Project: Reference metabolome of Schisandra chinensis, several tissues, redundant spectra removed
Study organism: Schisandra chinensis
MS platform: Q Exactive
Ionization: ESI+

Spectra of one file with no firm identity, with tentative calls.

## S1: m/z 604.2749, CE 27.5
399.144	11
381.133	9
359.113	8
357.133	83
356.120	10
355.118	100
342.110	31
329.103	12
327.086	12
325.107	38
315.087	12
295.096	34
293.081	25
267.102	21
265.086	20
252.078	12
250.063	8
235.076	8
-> Ion formula probably C31H42NO11+. Estimated probability 0.84.
Assigned peaks: m/z 235.076 C16H11O2+; m/z 252.078 C16H12O3+•; m/z 265.086 C17H13O3+; m/z 267.102 C17H15O3+; m/z 293.081 C18H13O4+; m/z 315.087 C17H15O6+; m/z 325.107 C19H17O5+; m/z 327.086 C18H15O6+; m/z 329.103 C18H17O6+; m/z 342.110 C19H18O6+•; m/z 355.118 C20H19O6+; m/z 357.133 C20H21O6+; m/z 359.113 C19H19O7+; m/z 381.133 C22H21O6+; m/z 399.144 C22H23O7+

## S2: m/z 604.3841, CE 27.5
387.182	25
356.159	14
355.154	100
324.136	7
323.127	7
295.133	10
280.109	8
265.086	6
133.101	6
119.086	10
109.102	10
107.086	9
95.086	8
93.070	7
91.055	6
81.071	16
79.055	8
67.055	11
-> Ion formula probably C34H54NO8+. The call may need more than this one scan. Much of the strong signal is not assigned to this ion.

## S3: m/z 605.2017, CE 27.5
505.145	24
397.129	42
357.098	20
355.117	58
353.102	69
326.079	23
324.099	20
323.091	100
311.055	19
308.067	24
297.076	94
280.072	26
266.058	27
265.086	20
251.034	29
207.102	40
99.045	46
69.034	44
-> Ion C33H33O11+, likely [M+H]+ of C33H32O11; structure open. Estimated probability 0.75.
Assigned peaks: m/z 69.034 C4H5O+; m/z 99.045 C5H7O2+; m/z 207.102 C12H15O3+; m/z 265.086 C17H13O3+; m/z 266.058 C16H10O4+•; m/z 297.076 C17H13O5+; m/z 311.055 C17H11O6+; m/z 323.091 C19H15O5+; m/z 324.099 C19H16O5+•; m/z 326.079 C18H14O6+•; m/z 353.102 C20H17O6+; m/z 355.117 C20H19O6+; m/z 357.098 C19H17O7+; m/z 397.129 C22H21O7+

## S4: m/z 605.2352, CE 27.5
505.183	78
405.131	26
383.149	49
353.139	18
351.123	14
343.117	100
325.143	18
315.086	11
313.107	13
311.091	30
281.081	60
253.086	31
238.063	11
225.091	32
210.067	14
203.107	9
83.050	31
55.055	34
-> Fragments with one fitting formula: 83.050 C5H7O+. Formula: undetermined. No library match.

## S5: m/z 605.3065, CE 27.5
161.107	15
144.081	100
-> Fragments with one fitting formula: 161.107 C10H13N2+, 144.081 C10H10N+. Ranked ion formulas (unconfirmed): C31H45N2O10+ 0.16. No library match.

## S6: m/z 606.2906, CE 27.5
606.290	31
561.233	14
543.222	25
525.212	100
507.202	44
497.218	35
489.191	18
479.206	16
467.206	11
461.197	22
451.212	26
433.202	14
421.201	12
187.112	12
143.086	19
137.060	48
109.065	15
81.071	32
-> Ion C31H44NO11+, likely [M+NH4]+ of C31H40O11; structure open. Estimated probability 0.81.
Assigned peaks: m/z 81.071 C6H9+; m/z 109.065 C7H9O+; m/z 137.060 C8H9O2+; m/z 143.086 C11H11+; m/z 187.112 C13H15O+; m/z 461.197 C28H29O6+; m/z 479.206 C28H31O7+; m/z 489.191 C29H29O7+; m/z 497.218 C28H33O8+; m/z 507.202 C29H31O8+ (C2H13NO3 lost); m/z 525.212 C29H33O9+ (C2H11NO2 lost); m/z 543.222 C29H35O10+ (C2H9NO lost); m/z 561.233 C29H37O11+ (C2H7N lost); m/z 606.290 C31H44NO11+ precursor

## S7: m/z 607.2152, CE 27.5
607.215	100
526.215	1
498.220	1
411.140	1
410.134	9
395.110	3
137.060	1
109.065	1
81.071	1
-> Ion C31H36NaO11+, likely [M+Na]+ of C31H36O11; structure open. Class: Furanoid lignans. Estimated probability 0.93.
Assigned peaks: m/z 81.071 C6H9+; m/z 109.065 C7H9O+; m/z 137.060 C8H9O2+; m/z 395.110 C20H20NaO7+; m/z 410.134 C21H23NaO7+•; m/z 607.215 C31H36NaO11+ precursor
Chance of each structure for C31H36O11 [M+Na]+: 0.25 buddlenol B, COc1cc(C(O)C(CO)Oc2c(OC)cc(C3Oc4c(OC)cc(C=CCO)cc4C3CO)cc2OC)ccc1O; 0.23 Hedyotol C, COc1cc(C(O)C(CO)Oc2c(OC)cc(C3OCC4C(c5ccc(O)c(OC)c5)OCC34)cc2OC)ccc1O; 0.52 not listed

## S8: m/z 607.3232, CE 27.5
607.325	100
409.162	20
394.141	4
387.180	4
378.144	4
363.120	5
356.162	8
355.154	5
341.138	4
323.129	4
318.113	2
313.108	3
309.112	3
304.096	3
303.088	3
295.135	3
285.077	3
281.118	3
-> Ion C34H48NaO8+, likely [M+Na]+ of C34H48O8; structure open. Estimated probability 0.89.
Assigned peaks: m/z 281.118 C18H17O3+; m/z 309.112 C19H17O4+; m/z 313.108 C18H17O5+; m/z 323.129 C20H19O4+; m/z 341.138 C20H21O5+; m/z 355.154 C21H23O5+; m/z 356.162 C21H24O5+•; m/z 363.120 C20H20NaO5+; m/z 378.144 C21H23NaO5+•; m/z 387.180 C22H27O6+; m/z 394.141 C21H23NaO6+•; m/z 409.162 C22H26NaO6+; m/z 607.325 C34H48NaO8+ precursor

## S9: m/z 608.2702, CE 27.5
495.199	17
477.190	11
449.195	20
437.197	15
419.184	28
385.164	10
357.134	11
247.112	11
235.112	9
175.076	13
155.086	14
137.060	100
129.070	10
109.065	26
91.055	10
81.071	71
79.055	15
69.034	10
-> Ion formula probably C30H42NO12+. Estimated probability 0.60.
Assigned peaks: m/z 69.034 C4H5O+; m/z 79.055 C6H7+; m/z 81.071 C6H9+; m/z 91.055 C7H7+; m/z 109.065 C7H9O+; m/z 129.070 C10H9+; m/z 137.060 C8H9O2+; m/z 155.086 C12H11+; m/z 175.076 C11H11O2+; m/z 235.112 C17H15O+; m/z 247.112 C18H15O+; m/z 357.134 C20H21O6+; m/z 449.195 C27H29O6+; m/z 477.190 C28H29O7+

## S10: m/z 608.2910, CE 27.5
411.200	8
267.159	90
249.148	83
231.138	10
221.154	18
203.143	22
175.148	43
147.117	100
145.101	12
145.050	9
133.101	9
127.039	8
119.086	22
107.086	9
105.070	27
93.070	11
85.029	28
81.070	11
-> Ion C27H46NO14+, likely [M+NH4]+ of C27H42O14; structure open. Estimated probability 0.77.
Assigned peaks: m/z 81.070 C6H9+; m/z 85.029 C4H5O2+; m/z 93.070 C7H9+; m/z 105.070 C8H9+; m/z 107.086 C8H11+; m/z 119.086 C9H11+; m/z 127.039 C6H7O3+; m/z 133.101 C10H13+; m/z 145.050 C6H9O4+; m/z 145.101 C11H13+; m/z 147.117 C11H15+; m/z 175.148 C13H19+; m/z 203.143 C14H19O+; m/z 221.154 C14H21O2+; m/z 231.138 C15H19O2+; m/z 249.148 C15H21O3+; m/z 267.159 C15H23O4+

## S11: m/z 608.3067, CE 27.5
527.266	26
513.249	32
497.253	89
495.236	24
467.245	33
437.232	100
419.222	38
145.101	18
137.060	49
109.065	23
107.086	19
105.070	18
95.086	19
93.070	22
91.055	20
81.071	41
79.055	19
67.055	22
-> Ion formula probably C31H46NO11+. Estimated probability 0.60.
Assigned peaks: m/z 67.055 C5H7+; m/z 79.055 C6H7+; m/z 81.071 C6H9+; m/z 91.055 C7H7+; m/z 93.070 C7H9+; m/z 95.086 C7H11+; m/z 105.070 C8H9+; m/z 107.086 C8H11+; m/z 109.065 C7H9O+; m/z 137.060 C8H9O2+; m/z 145.101 C11H13+; m/z 467.245 C28H35O6+; m/z 497.253 C29H37O7+; m/z 513.249 C29H37O8+ (C2H9NO3 lost); m/z 527.266 C30H39O8+ (CH7NO3 lost)
Chance of each structure for C31H42O11 [M+NH4]+: 0.15 Miotoxin C, CC(=O)OC1(C)CC(=O)OCC23CCC(C)=CC2OC2CC(OC(=O)C=CC=CC(C(C)O)OCC1O)C3(C)C21CO1; 0.08 CC(=O)OC(C)C1C=CC=CC(=O)OC2CC3OC4C=C(C)CCC4(COC(=O)CC(C)(O)C(O)CO1)C2(C)C31CO1; 0.77 not listed

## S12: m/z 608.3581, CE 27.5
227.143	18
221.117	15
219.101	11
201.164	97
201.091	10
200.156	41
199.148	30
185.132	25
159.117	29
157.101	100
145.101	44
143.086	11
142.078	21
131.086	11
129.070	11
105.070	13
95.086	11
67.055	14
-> Ranked ion formulas (unconfirmed): C36H50NO7+ 0.76. Under C36H50NO7+: fragment formulas: 227.143 C16H19O+, 221.117 C13H17O3+, 219.101 C13H15O3+, 201.164 C15H21+, 201.091 C13H13O2+, 199.148 C15H19+, 185.132 C14H17+, 159.117 C12H15+, 157.101 C12H13+, 145.101 C11H13+, 143.086 C11H11+, 131.086 C10H11+, 129.070 C10H9+, 105.070 C8H9+, 95.086 C7H11+, 67.055 C5H7+. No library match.

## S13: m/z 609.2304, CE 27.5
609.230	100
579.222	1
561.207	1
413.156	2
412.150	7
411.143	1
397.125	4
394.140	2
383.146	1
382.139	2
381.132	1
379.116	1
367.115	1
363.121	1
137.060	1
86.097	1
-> Tentatively COc1cc(C(O)C(CO)Oc2c(OC)cc(C3Oc4c(OC)cc(CCCO)cc4C3CO)cc2OC)ccc1O (C31H38O11, [M+Na]+). Estimated probability 0.57.
Assigned peaks: m/z 137.060 C8H9O2+; m/z 363.121 C20H20NaO5+; m/z 367.115 C19H20NaO6+; m/z 379.116 C20H20NaO6+; m/z 381.132 C20H22NaO6+; m/z 382.139 C20H23NaO6+•; m/z 383.146 C20H24NaO6+; m/z 394.140 C21H23NaO6+•; m/z 397.125 C20H22NaO7+; m/z 411.143 C21H24NaO7+; m/z 412.150 C21H25NaO7+•; m/z 579.222 C30H36NaO10+ (CH2O lost); m/z 609.230 C31H38NaO11+ precursor
Chance of each structure for C31H38O11 [M+Na]+: 0.57 COc1cc(C(O)C(CO)Oc2c(OC)cc(C3Oc4c(OC)cc(CCCO)cc4C3CO)cc2OC)ccc1O; 0.09 COc1cc(CC2COC(c3cc(OC)c(OC(CO)C(O)c4ccc(O)c(OC)c4)c(OC)c3)C2CO)ccc1O; 0.06 COc1ccc(C(O)C(CO)Oc2c(OC)cc(C3Oc4c(OC)cc(CCCO)cc4C3CO)cc2OC)cc1O; 0.05 COc1cc(C(O)C(CO)Oc2c(OC)cc(C3OC(CO)c4cc(CCCO)cc(OC)c43)cc2OC)ccc1O; 0.23 not listed

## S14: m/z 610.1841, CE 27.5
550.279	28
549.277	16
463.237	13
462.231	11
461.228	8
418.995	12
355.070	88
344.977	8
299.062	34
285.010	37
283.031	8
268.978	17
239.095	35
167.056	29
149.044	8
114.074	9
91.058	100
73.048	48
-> Likely siloxane background ion. Estimated probability 0.95.

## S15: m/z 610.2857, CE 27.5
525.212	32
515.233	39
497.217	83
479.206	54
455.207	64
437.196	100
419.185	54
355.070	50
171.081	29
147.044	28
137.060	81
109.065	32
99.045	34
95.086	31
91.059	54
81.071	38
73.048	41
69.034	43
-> Ion formula probably C30H44NO12+. Estimated probability 0.83.
Assigned peaks: m/z 69.034 C4H5O+; m/z 81.071 C6H9+; m/z 95.086 C7H11+; m/z 99.045 C5H7O2+; m/z 109.065 C7H9O+; m/z 137.060 C8H9O2+; m/z 147.044 C9H7O2+; m/z 171.081 C12H11O+; m/z 479.206 C28H31O7+; m/z 497.217 C28H33O8+; m/z 525.212 C29H33O9+ (CH11NO3 lost)

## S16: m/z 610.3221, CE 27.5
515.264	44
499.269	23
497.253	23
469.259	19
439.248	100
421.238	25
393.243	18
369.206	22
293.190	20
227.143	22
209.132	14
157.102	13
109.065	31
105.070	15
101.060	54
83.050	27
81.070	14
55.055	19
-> Ion formula probably C31H48NO11+. Estimated probability 0.60.
Assigned peaks: m/z 55.055 C4H7+; m/z 81.070 C6H9+; m/z 83.050 C5H7O+; m/z 101.060 C5H9O2+; m/z 105.070 C8H9+; m/z 109.065 C7H9O+; m/z 157.102 C12H13+; m/z 209.132 C16H17+; m/z 227.143 C16H19O+; m/z 293.190 C21H25O+; m/z 369.206 C23H29O4+; m/z 469.259 C28H37O6+; m/z 497.253 C29H37O7+; m/z 499.269 C29H39O7+; m/z 515.264 C29H39O8+ (C2H9NO3 lost)

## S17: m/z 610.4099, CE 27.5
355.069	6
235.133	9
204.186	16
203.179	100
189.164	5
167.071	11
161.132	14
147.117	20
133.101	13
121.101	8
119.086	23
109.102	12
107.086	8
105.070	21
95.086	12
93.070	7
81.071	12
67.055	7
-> Ion formula probably C37H56NO6+. Estimated probability 0.82.
Assigned peaks: m/z 67.055 C5H7+; m/z 81.071 C6H9+; m/z 93.070 C7H9+; m/z 95.086 C7H11+; m/z 105.070 C8H9+; m/z 107.086 C8H11+; m/z 109.102 C8H13+; m/z 119.086 C9H11+; m/z 121.101 C9H13+; m/z 133.101 C10H13+; m/z 147.117 C11H15+; m/z 161.132 C12H17+; m/z 167.071 C9H11O3+; m/z 189.164 C14H21+; m/z 203.179 C15H23+; m/z 235.133 C14H19O3+

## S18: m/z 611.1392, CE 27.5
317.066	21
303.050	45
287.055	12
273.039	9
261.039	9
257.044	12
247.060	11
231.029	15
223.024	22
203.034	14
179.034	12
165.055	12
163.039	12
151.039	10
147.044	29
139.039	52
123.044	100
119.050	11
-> Ion C30H27O14+, likely [M+H]+ of C30H26O14; structure open. Estimated probability 0.77.
Assigned peaks: m/z 119.050 C8H7O+; m/z 123.044 C7H7O2+; m/z 139.039 C7H7O3+; m/z 147.044 C9H7O2+; m/z 151.039 C8H7O3+; m/z 163.039 C9H7O3+; m/z 165.055 C9H9O3+; m/z 179.034 C9H7O4+; m/z 203.034 C11H7O4+; m/z 223.024 C10H7O6+; m/z 231.029 C12H7O5+; m/z 247.060 C13H11O5+; m/z 257.044 C14H9O5+; m/z 261.039 C13H9O6+; m/z 273.039 C14H9O6+; m/z 287.055 C15H11O6+; m/z 303.050 C15H11O7+; m/z 317.066 C16H13O7+

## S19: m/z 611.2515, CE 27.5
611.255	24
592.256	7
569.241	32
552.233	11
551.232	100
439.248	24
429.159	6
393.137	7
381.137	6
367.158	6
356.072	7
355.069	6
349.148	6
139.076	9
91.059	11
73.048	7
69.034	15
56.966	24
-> Mass differences fit C2H2O to 569.241, C2H4O2 to 551.232. Fragments with one fitting formula: 139.076 C8H11O2+. Formula: undetermined. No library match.

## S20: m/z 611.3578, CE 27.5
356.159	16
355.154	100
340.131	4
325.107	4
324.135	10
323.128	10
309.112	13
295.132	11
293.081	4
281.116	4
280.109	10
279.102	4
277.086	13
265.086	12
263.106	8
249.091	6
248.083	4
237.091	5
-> Ion formula probably C36H51O8+. Estimated probability 0.58.
Assigned peaks: m/z 237.091 C16H13O2+; m/z 249.091 C17H13O2+; m/z 263.106 C18H15O2+; m/z 265.086 C17H13O3+; m/z 277.086 C18H13O3+; m/z 279.102 C18H15O3+; m/z 280.109 C18H16O3+•; m/z 293.081 C18H13O4+; m/z 295.132 C19H19O3+; m/z 309.112 C19H17O4+; m/z 323.128 C20H19O4+; m/z 325.107 C19H17O5+; m/z 355.154 C21H23O5+

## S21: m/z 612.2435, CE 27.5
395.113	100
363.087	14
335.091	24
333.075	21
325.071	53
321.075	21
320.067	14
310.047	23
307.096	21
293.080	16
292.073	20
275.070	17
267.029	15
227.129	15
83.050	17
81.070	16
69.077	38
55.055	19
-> Fragments with one fitting formula: 81.070 C6H9+. Formula: undetermined. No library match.

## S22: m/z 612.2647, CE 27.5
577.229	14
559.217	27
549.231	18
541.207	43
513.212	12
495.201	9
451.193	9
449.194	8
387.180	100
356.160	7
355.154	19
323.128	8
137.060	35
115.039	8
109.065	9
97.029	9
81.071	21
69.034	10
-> Ion formula probably C29H42NO13+. Estimated probability 0.85.
Assigned peaks: m/z 69.034 C4H5O+; m/z 81.071 C6H9+; m/z 97.029 C5H5O2+; m/z 109.065 C7H9O+; m/z 115.039 C5H7O3+; m/z 137.060 C8H9O2+; m/z 323.128 C20H19O4+; m/z 355.154 C21H23O5+; m/z 387.180 C22H27O6+; m/z 495.201 C28H31O8+; m/z 513.212 C28H33O9+ (CH9NO4 lost); m/z 541.207 C29H33O10+ (H9NO3 lost); m/z 559.217 C29H35O11+ (2 H2O + NH3 lost); m/z 577.229 C29H37O12+ (H2O + NH3 lost)

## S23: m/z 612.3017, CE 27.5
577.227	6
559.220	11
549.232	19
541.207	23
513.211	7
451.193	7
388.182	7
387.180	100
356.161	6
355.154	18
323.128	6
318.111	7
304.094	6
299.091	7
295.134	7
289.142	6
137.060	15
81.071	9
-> Ion formula probably C30H46NO12+. Estimated probability 0.72.
Assigned peaks: m/z 81.071 C6H9+; m/z 137.060 C8H9O2+; m/z 295.134 C19H19O3+; m/z 323.128 C20H19O4+; m/z 387.180 C22H27O6+

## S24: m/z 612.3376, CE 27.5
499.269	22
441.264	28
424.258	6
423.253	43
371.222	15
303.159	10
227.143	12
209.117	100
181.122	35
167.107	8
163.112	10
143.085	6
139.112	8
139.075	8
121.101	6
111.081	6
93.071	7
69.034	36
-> Ion C31H50NO11+, likely [M+NH4]+ of C31H46O11; structure open. Estimated probability 0.85.
Assigned peaks: m/z 69.034 C4H5O+; m/z 93.071 C7H9+; m/z 111.081 C7H11O+; m/z 121.101 C9H13+; m/z 139.075 C8H11O2+; m/z 139.112 C9H15O+; m/z 143.085 C11H11+; m/z 163.112 C11H15O+; m/z 167.107 C10H15O2+; m/z 181.122 C11H17O2+; m/z 209.117 C12H17O3+; m/z 227.143 C16H19O+; m/z 303.159 C18H23O4+; m/z 371.222 C23H31O4+; m/z 499.269 C29H39O7+

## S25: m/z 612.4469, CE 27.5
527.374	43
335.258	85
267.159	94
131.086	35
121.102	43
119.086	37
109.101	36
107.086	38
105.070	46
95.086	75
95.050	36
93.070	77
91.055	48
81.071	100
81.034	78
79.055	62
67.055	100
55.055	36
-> Ion C34H62NO8+, likely [M+NH4]+ of C34H58O8; structure open. Estimated probability 0.81.
Assigned peaks: m/z 55.055 C4H7+; m/z 67.055 C5H7+; m/z 79.055 C6H7+; m/z 81.034 C5H5O+; m/z 81.071 C6H9+; m/z 91.055 C7H7+; m/z 93.070 C7H9+; m/z 95.050 C6H7O+; m/z 95.086 C7H11+; m/z 105.070 C8H9+; m/z 107.086 C8H11+; m/z 109.101 C8H13+; m/z 119.086 C9H11+; m/z 121.102 C9H13+; m/z 131.086 C10H11+; m/z 267.159 C15H23O4+; m/z 335.258 C21H35O3+; m/z 527.374 C33H51O5+ (CH11NO3 lost)
